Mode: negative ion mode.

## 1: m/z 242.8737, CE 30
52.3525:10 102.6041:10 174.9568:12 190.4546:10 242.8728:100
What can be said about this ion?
Likely inorganic or metal-containing ion. This scan alone may not settle the call. RT = 20 s

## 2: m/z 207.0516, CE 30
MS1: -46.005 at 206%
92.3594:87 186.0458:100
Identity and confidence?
Composition C7H11O7-; not identified further. This scan alone may not settle the call. Much of the strong signal is not assigned to this ion. RT = 20 s

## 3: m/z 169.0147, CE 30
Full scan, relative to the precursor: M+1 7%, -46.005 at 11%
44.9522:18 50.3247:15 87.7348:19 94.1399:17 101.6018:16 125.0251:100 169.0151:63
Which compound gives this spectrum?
Composition C7H5O5-; not identified further. This scan alone may not settle the call. RT = 20 s.
Peak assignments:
  125.0251 = C6H5O3- loss of CO2
  169.0151 = C7H5O5- precursor

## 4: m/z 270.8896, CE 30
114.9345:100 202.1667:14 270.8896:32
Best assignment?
Likely inorganic or metal-containing ion. This scan alone may not settle the call. RT = 21 s

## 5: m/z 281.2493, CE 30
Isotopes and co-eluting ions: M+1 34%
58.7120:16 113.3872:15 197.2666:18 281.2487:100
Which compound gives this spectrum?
Composition C18H33O2-; not identified further. This scan alone may not settle the call. RT = 21 s

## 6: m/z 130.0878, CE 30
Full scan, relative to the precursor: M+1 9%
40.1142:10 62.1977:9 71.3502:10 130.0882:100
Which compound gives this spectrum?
Composition C6H12NO2-; not identified further. This scan alone may not settle the call. RT = 21 s

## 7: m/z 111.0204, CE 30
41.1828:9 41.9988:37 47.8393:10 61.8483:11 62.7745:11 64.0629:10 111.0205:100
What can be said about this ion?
Composition C4H3N2O2-; not identified further. This scan alone may not settle the call. RT = 22 s

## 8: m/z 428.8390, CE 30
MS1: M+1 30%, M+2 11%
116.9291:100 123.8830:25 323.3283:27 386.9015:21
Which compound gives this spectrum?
Likely inorganic or metal-containing ion. RT = 22 s

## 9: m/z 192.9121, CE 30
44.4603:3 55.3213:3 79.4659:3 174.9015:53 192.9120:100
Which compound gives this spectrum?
Likely inorganic or metal-containing ion. This scan alone may not settle the call. RT = 22 s

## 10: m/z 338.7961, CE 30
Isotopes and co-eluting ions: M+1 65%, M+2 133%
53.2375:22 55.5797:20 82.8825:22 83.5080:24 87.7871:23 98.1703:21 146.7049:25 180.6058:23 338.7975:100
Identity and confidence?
Likely inorganic or metal-containing ion. This scan alone may not settle the call. RT = 23 s

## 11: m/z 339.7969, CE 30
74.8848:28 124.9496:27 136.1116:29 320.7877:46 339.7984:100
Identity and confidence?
Likely inorganic or metal-containing ion. RT = 23 s

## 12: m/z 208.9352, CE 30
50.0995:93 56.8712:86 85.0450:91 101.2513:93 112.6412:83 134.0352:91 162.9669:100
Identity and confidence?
Ion formula probably C5H3Cl2N2OS-. This scan alone may not settle the call. Much of the strong signal is not assigned to this ion. RT = 24 s

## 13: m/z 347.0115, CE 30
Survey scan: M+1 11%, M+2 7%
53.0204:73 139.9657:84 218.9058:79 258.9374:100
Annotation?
Likely inorganic or metal-containing ion. RT = 24 s

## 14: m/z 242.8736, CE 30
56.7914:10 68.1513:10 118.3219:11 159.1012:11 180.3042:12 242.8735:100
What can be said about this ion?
Likely inorganic or metal-containing ion. This scan alone may not settle the call. RT = 24 s

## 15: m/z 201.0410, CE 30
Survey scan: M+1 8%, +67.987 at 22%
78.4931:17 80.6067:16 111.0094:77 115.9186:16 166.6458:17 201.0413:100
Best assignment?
Composition C8H9O6-; not identified further. This scan alone may not settle the call. RT = 25 s.
Peak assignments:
  111.0094 = C5H3O3- loss of C3H6O3
  201.0413 = C8H9O6- precursor
Possible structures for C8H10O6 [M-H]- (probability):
  6,9-dihydroxy-2,3,6,9-tetrahydro-1,4-dioxecine-5,10-dione, O=C1OCCOC(=O)C(O)C=CC1O (0.21)
  2-[2-(2-ethoxy-2-oxoethyl)-3-oxooxiran-2-yl]acetic acid, CCOC(=O)CC1(CC(=O)O)OC1=O (0.03)
  not listed (0.76)

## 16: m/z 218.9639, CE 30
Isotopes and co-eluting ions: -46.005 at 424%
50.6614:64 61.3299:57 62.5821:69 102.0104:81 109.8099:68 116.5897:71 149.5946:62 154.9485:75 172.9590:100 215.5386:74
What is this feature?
Ion formula probably C3H7O7S2-. Much of the strong signal is not assigned to this ion. RT = 25 s

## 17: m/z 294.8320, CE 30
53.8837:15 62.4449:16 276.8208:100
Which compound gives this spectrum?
Likely inorganic or metal-containing ion. This scan alone may not settle the call. RT = 25 s

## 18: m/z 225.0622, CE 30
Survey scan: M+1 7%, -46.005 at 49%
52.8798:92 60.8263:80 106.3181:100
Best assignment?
Composition C7H13O8-; not identified further. This scan alone may not settle the call. Much of the strong signal is not assigned to this ion. RT = 25 s

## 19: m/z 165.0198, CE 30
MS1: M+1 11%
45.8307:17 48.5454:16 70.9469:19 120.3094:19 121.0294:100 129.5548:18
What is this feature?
Ion C8H5O4-, likely [M-H]- of C8H6O4; structure open. This scan alone may not settle the call. RT = 26 s.
Peak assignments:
  121.0294 = C7H5O2- loss of CO2

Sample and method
MS platform: Thermo Orbitrap Exploris 120
Strain: isolate FR1
Group: thermophile
Material: sterilized milk culture
Treatment: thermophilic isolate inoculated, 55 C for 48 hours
Method: negative ion mode
Sample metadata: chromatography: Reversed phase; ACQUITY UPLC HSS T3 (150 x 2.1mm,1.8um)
Dataset: Community structure and metabolite profiles of psychrophiles and thermophiles in bovine raw milk from arid inland areas
